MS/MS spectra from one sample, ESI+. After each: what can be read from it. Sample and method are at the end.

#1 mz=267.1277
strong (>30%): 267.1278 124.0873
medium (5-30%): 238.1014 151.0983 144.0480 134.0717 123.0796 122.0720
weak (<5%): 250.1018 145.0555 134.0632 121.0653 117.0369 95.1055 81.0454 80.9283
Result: Tentatively CC1=C(CCO)SCN1Cc1cnc(C)nc1N (C12H18N4OS, [M+H]+). Retention time: 86 s.
Possible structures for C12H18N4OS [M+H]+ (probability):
- CC1=C(CCO)SCN1Cc1cnc(C)nc1N: 66%
- not listed: 34%
Peak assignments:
- 117.0369 C5H9OS+
- 122.0720 C6H8N3+
- 123.0796 C6H9N3+•
- 124.0873 C6H10N3+
- 134.0717 C7H8N3+
- 144.0480 C6H10NOS+
- 151.0983 C7H11N4+
- 238.1014 C11H16N3OS+
- 267.1278 C12H19N4OS+ (precursor)

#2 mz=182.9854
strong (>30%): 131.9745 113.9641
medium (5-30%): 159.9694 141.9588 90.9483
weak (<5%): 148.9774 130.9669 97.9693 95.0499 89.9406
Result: Reads as inorganic or metal-containing ion. Retention time: 88 s.

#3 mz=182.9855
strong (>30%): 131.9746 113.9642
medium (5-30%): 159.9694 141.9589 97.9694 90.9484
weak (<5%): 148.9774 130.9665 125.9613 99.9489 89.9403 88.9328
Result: Reads as inorganic or metal-containing ion. Retention time: 93 s.

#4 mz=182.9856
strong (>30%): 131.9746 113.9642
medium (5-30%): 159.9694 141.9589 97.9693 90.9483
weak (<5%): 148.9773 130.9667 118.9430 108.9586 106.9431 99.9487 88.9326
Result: Reads as inorganic or metal-containing ion. Retention time: 99 s.

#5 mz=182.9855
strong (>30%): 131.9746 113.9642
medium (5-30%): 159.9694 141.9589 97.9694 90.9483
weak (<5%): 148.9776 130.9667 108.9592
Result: Reads as inorganic or metal-containing ion. Retention time: 108 s.

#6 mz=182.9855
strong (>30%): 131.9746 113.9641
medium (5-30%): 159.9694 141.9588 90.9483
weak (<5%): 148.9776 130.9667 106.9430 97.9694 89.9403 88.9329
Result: Reads as inorganic or metal-containing ion. Retention time: 114 s.

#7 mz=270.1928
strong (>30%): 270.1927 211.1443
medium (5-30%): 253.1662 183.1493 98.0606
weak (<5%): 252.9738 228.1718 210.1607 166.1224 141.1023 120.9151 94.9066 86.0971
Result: [M+H]+ of C12H23N5O2; a weak lead is cyclo(L-Leu-Arg), CC(C)CC1NC(=O)C(CCCNC(=N)N)NC1=O or something close to it. Class: Carboxylic acids and derivatives. Retention time: 121 s.
Possible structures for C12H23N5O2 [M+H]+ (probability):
- cyclo(L-Leu-Arg), CC(C)CC1NC(=O)C(CCCNC(=N)N)NC1=O: 36%
- CCC(C)C1NC(=O)C(CCCNC(=N)N)NC1=O (in silico): 8%
- not listed: 56%
Peak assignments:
- 98.0606 C5H8NO+
- 183.1493 C10H19N2O+
- 210.1607 C11H20N3O+
- 211.1443 C11H19N2O2+
- 253.1662 C12H21N4O2+
- 270.1927 C12H24N5O2+ (precursor)

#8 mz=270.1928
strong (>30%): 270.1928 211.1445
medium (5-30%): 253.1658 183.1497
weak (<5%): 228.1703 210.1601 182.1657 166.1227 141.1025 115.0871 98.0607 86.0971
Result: [M+H]+ of C12H23N5O2; a weak lead is cyclo(L-Leu-Arg), CC(C)CC1NC(=O)C(CCCNC(=N)N)NC1=O or something close to it. Class: Carboxylic acids and derivatives. Retention time: 126 s.
Possible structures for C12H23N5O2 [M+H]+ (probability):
- cyclo(L-Leu-Arg), CC(C)CC1NC(=O)C(CCCNC(=N)N)NC1=O: 36%
- CCC(C)C1NC(=O)C(CCCNC(=N)N)NC1=O (in silico): 8%
- not listed: 56%
Peak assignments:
- 98.0607 C5H8NO+
- 183.1497 C10H19N2O+
- 210.1601 C11H20N3O+
- 211.1445 C11H19N2O2+
- 253.1658 C12H21N4O2+
- 270.1928 C12H24N5O2+ (precursor)

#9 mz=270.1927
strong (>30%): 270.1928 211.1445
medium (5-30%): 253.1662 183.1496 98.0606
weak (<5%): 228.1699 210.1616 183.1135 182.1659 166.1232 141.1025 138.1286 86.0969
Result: [M+H]+ of C12H23N5O2; a weak lead is cyclo(L-Leu-Arg), CC(C)CC1NC(=O)C(CCCNC(=N)N)NC1=O or something close to it. Class: Carboxylic acids and derivatives. Retention time: 132 s.
Possible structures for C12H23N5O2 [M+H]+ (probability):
- cyclo(L-Leu-Arg), CC(C)CC1NC(=O)C(CCCNC(=N)N)NC1=O: 36%
- CCC(C)C1NC(=O)C(CCCNC(=N)N)NC1=O (in silico): 8%
- not listed: 56%
Peak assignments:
- 98.0606 C5H8NO+
- 183.1496 C10H19N2O+
- 210.1616 C11H20N3O+
- 211.1445 C11H19N2O2+
- 253.1662 C12H21N4O2+
- 270.1928 C12H24N5O2+ (precursor)

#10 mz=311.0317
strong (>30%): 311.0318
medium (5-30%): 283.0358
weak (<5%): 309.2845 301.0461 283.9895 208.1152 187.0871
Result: Ranked ion formulas (unconfirmed): C16H11N2OS2+, score 0.20. Retention time: 132 s.

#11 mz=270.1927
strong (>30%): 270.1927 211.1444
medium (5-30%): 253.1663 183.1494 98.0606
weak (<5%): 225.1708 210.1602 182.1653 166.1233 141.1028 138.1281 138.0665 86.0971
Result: [M+H]+ of C12H23N5O2; a weak lead is cyclo(L-Leu-Arg), CC(C)CC1NC(=O)C(CCCNC(=N)N)NC1=O or something close to it. Class: Carboxylic acids and derivatives. Retention time: 137 s.
Possible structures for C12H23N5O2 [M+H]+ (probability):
- cyclo(L-Leu-Arg), CC(C)CC1NC(=O)C(CCCNC(=N)N)NC1=O: 36%
- CCC(C)C1NC(=O)C(CCCNC(=N)N)NC1=O (in silico): 8%
- not listed: 56%
Peak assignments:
- 98.0606 C5H8NO+
- 183.1494 C10H19N2O+
- 211.1444 C11H19N2O2+
- 253.1663 C12H21N4O2+
- 270.1927 C12H24N5O2+ (precursor)

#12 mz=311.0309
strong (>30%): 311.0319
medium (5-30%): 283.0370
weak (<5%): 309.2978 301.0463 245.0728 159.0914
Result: Neutral losses: CO to 283.0370. Ranked ion formulas (unconfirmed): C16H11N2OS2+, score 0.33. Retention time: 137 s.

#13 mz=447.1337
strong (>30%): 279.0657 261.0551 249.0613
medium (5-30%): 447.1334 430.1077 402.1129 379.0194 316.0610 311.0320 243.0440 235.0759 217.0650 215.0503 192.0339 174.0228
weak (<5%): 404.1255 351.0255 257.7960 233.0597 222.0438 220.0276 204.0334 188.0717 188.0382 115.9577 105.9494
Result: Neutral losses: NH3 to 430.1077, CH3NO to 402.1129. Ranked ion formulas (unconfirmed): C20H23N4O6S+, score 0.85. Under C20H23N4O6S+: main product ions: 430.1077 C20H20N3O6S+, 402.1129 C19H20N3O5S+, 192.0339 C6H10NO4S+, 174.0228 C6H8NO3S+. Retention time: 138 s.

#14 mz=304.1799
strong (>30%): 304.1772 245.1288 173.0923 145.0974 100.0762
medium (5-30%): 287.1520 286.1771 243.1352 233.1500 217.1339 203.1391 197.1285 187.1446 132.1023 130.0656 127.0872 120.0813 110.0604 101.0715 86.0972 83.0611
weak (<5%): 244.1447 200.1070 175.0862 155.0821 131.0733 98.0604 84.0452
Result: Ion formula probably C15H22N5O2+. Retention time: 142 s.
Possible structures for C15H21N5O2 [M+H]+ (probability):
- N=C(N)NCCCC1NC(=O)C(Cc2ccccc2)NC1=O: 17%
- not listed: 83%
Peak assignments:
- 83.0611 C4H7N2+
- 84.0452 C4H6NO+
- 86.0972 C5H12N+
- 98.0604 C5H8NO+
- 100.0762 C5H10NO+
- 101.0715 C4H9N2O+
- 110.0604 C6H8NO+
- 120.0813 C8H10N+
- 127.0872 C6H11N2O+
- 130.0656 C9H8N+
- 132.1023 C6H14NO2+
- 145.0974 C6H13N2O2+
- 187.1446 C9H19N2O2+
- 197.1285 C10H17N2O2+
- 200.1070 C13H14NO+
- 217.1339 C13H17N2O+
- 244.1447 C14H18N3O+
- 245.1288 C14H17N2O2+
- 287.1520 C15H19N4O2+
- 304.1772 C15H22N5O2+ (precursor)

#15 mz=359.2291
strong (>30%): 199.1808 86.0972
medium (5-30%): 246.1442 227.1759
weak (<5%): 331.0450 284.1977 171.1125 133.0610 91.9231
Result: [M+H]+ of C16H30N4O5; a weak lead is Ile-Leu-Asn, CCC(C)C(N)C(=O)NC(CC(C)C)C(=O)NC(CC(N)=O)C(=O)O or something close to it. Class: Polypeptides. Retention time: 142 s.
Possible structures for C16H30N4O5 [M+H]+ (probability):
- Ile-Leu-Asn, CCC(C)C(N)C(=O)NC(CC(C)C)C(=O)NC(CC(N)=O)C(=O)O: 11%
- Leu-Leu-Asn, CC(C)CC(N)C(=O)NC(CC(C)C)C(=O)NC(CC(N)=O)C(=O)O: 6%
- Leu-Ile-Asn, CCC(C)C(NC(=O)C(N)CC(C)C)C(=O)NC(CC(N)=O)C(=O)O: 5%
- Ile-Ile-Asn, CCC(C)C(N)C(=O)NC(C(=O)NC(CC(N)=O)C(=O)O)C(C)CC: 5%
- not listed: 73%
Peak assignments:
- 86.0972 C5H12N+
- 171.1125 C8H15N2O2+
- 199.1808 C11H23N2O+
- 227.1759 C12H23N2O2+

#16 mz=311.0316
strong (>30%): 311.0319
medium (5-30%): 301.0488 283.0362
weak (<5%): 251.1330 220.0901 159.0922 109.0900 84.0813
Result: Neutral losses: CO to 283.0362. Low-mass fragments fit 84.0813 C5H10N+. Retention time: 143 s.

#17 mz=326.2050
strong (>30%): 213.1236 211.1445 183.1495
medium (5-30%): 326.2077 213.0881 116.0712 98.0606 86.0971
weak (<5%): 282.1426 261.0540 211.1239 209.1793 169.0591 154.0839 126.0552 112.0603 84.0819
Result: Low-mass fragments fit 116.0712 C5H10NO2+, 98.0606 C5H8NO+, 86.0971 C5H12N+. Often a marker: 86.0971 (leucine or isoleucine immonium); isomers are possible. Ranked ion formulas (unconfirmed): C14H29N3NaO4+, score 0.10. Retention time: 145 s.

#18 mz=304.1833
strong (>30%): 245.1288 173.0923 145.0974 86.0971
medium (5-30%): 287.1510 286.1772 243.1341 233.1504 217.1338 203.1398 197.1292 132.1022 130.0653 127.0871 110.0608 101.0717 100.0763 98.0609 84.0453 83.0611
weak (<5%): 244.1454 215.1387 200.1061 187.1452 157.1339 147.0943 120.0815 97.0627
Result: Low-mass fragments fit 132.1022 C6H14NO2+, 130.0653 C9H8N+, 101.0717 C4H9N2O+, 100.0763 C5H10NO+, 98.0609 C5H8NO+, 86.0971 C5H12N+, 84.0453 C4H6NO+, 83.0611 C4H7N2+. Often a marker: 86.0971 (leucine or isoleucine immonium); isomers are possible. Retention time: 145 s.

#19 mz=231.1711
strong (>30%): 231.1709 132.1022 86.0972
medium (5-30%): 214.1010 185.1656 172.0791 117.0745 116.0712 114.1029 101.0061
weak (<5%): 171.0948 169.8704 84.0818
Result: C11H23N2O3+; most likely C11H22N2O3 as [M+H]+. No structure assigned. Class: Carboxylic acids and derivatives. Retention time: 146 s.
Possible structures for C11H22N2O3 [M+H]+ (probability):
- Valylleucine, CC(C)CC(NC(=O)C(N)C(C)C)C(=O)O: 25%
- ValylIsoleucine, CCC(C)C(NC(=O)C(N)C(C)C)C(=O)O: 11%
- Leucylvaline, CC(C)CC(N)C(=O)NC(C(=O)O)C(C)C: 4%
- not listed: 60%
Peak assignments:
- 84.0818 C5H10N+
- 86.0972 C5H12N+
- 116.0712 C5H10NO2+
- 132.1022 C6H14NO2+
- 185.1656 C10H21N2O+
- 231.1709 C11H23N2O3+ (precursor)

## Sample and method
Organism: Mus musculus
Instrument: Q Exactive
Method: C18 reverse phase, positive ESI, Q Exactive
Extract: methanol-water (4:1)
Health: healthy
Material: feces
Dataset: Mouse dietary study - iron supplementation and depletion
